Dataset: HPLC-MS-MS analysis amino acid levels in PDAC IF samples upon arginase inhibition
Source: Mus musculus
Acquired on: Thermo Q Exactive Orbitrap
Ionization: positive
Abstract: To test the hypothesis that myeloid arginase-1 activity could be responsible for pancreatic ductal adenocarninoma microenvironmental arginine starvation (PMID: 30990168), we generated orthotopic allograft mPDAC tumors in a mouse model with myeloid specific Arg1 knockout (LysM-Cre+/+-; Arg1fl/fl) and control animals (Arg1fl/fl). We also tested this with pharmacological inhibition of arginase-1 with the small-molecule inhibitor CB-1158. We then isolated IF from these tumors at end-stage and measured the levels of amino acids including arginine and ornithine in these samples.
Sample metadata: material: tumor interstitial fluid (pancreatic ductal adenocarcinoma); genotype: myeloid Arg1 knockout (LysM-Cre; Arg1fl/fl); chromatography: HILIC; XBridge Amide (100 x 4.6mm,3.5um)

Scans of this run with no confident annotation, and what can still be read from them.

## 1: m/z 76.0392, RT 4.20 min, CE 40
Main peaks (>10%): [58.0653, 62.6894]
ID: Ion formula probably C2H6NO2+. This scan alone may not settle the call. Some main peaks are unassigned, so the spectrum may be mixed. The spectrum may be mixed.

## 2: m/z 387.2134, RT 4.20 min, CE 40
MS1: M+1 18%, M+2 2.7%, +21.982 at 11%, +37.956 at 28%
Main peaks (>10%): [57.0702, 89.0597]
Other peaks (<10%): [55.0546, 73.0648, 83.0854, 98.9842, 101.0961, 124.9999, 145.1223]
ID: [M+H]+ of C16H35O8P; best candidate, uncertain: bis[2-(2-butoxyethoxy)ethyl] hydrogen phosphate, CCCCOCCOCCOP(=O)(O)OCCOCCOCCCC. Likely class: Organic phosphoric acids and derivatives. Confidence 0.70.
Peak assignments: 55.0546 C4H7+; 57.0702 C4H9+; 73.0648 C4H9O+; 89.0597 C4H9O2+; 98.9842 H4O4P+; 101.0961 C6H13O+; 145.1223 C8H17O2+
Candidates for C16H35O8P [M+H]+, with the chance of each: bis[2-(2-butoxyethoxy)ethyl] hydrogen phosphate, CCCCOCCOCCOP(=O)(O)OCCOCCOCCCC 0.70; not listed 0.30

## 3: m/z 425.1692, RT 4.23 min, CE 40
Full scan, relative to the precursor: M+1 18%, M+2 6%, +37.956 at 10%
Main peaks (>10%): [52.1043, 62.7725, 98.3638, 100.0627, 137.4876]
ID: Ion formula C16H35KO8P+; adduct and structure open. This ion alone may not settle the call. Some main peaks are unassigned, so the spectrum may be mixed.

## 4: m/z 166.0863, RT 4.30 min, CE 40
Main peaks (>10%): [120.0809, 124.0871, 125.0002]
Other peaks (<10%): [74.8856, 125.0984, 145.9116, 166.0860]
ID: Likely formula C9H11NO2 ([M+H]+, ion C9H12NO2+). Confidence 0.88. The spectrum may be mixed.
Peak assignments: 120.0809 C8H10N+; 166.0860 precursor
Candidates for C9H11NO2 [M+H]+, with the chance of each: Phenylalanine, NC(Cc1ccccc1)C(=O)O 0.29; not listed 0.71

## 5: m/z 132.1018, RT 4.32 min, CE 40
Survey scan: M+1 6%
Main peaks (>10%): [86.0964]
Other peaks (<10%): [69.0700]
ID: Tentatively Isoleucine, CCC(C)C(N)C(=O)O or a related isomer (C6H13NO2, [M+H]+). Likely class: Carboxylic acids and derivatives. Confidence 0.53.
Peak assignments: 69.0700 C5H9+; 86.0964 C5H12N+
Candidates for C6H13NO2 [M+H]+, with the chance of each: Isoleucine, CCC(C)C(N)C(=O)O 0.32; Leucine, CC(C)CC(N)C(=O)O 0.09; Norleucine, CCCCC(N)C(=O)O 0.03; not listed 0.56

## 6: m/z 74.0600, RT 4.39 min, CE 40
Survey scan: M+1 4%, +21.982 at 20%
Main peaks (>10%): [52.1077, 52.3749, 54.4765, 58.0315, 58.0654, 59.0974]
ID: Ion formula C3H8NO+; adduct and structure open. Some main peaks are unassigned, so the spectrum may be mixed.

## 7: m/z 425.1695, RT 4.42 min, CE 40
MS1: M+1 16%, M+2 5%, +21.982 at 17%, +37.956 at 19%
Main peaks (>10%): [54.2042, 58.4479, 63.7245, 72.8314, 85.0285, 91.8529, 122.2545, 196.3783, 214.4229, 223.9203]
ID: Ion formula C16H35KO8P+; adduct and structure open. This ion alone may not settle the call. Some main peaks are unassigned, so the spectrum may be mixed.

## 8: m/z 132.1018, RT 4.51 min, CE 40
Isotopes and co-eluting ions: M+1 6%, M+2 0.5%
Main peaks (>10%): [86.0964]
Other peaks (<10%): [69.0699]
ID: Tentatively Isoleucine, CCC(C)C(N)C(=O)O or a related isomer (C6H13NO2, [M+H]+). Likely class: Carboxylic acids and derivatives. Confidence 0.53.
Peak assignments: 69.0699 C5H9+; 86.0964 C5H12N+
Candidates for C6H13NO2 [M+H]+, with the chance of each: Isoleucine, CCC(C)C(N)C(=O)O 0.32; Leucine, CC(C)CC(N)C(=O)O 0.09; Norleucine, CCCCC(N)C(=O)O 0.03; not listed 0.56

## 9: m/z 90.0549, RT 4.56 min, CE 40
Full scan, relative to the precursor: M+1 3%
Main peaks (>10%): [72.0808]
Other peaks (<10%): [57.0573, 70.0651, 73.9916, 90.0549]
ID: Ion formula probably C3H8NO2+. Some main peaks are unassigned, so the spectrum may be mixed.

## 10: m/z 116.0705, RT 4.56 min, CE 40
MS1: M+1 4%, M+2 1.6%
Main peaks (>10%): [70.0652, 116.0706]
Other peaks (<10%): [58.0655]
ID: Likely formula C5H9NO2 ([M+H]+, ion C5H10NO2+). Likely class: Carboxylic acids and derivatives. Confidence 0.79.
Peak assignments: 58.0655 C3H8N+; 70.0652 C4H8N+; 116.0706 precursor
Candidates for C5H9NO2 [M+H]+, with the chance of each: Proline, O=C(O)C1CCCN1 0.36; not listed 0.64

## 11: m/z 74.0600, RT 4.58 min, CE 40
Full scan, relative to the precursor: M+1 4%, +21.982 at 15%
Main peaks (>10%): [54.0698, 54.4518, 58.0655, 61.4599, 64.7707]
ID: Ion formula C3H8NO+; adduct and structure open. This scan alone may not settle the call. Some main peaks are unassigned, so the spectrum may be mixed.

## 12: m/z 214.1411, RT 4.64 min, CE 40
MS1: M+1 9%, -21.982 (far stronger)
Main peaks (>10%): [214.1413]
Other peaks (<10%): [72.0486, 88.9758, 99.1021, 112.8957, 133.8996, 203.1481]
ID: Ion formula C9H21NNaO3+; adduct and structure open. This ion alone may not settle the call.

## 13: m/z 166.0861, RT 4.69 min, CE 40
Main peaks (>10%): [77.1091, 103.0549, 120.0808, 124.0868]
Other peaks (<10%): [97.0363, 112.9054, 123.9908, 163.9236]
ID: [M+H]+ of C9H11NO2; best candidate, uncertain: Phenylalanine, NC(Cc1ccccc1)C(=O)O. Confidence 0.52. The spectrum may be mixed.
Peak assignments: 103.0549 C8H7+; 120.0808 C8H10N+
Candidates for C9H11NO2 [M+H]+, with the chance of each: Phenylalanine, NC(Cc1ccccc1)C(=O)O 0.52; not listed 0.48

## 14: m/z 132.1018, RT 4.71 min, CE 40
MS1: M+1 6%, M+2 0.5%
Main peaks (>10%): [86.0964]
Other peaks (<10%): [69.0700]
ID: Likely formula C6H13NO2 ([M+H]+, ion C6H14NO2+). Likely class: Carboxylic acids and derivatives. Confidence 0.78.
Peak assignments: 69.0700 C5H9+; 86.0964 C5H12N+
Candidates for C6H13NO2 [M+H]+, with the chance of each: Leucine, CC(C)CC(N)C(=O)O 0.36; Isoleucine, CCC(C)C(N)C(=O)O 0.09; Norleucine, CCCCC(N)C(=O)O 0.04; not listed 0.51

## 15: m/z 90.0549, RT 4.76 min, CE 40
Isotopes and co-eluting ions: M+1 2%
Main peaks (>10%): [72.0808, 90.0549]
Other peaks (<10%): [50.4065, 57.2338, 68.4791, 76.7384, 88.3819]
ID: Ion formula C3H8NO2+; adduct and structure open. This scan alone may not settle the call. Some main peaks are unassigned, so the spectrum may be mixed.
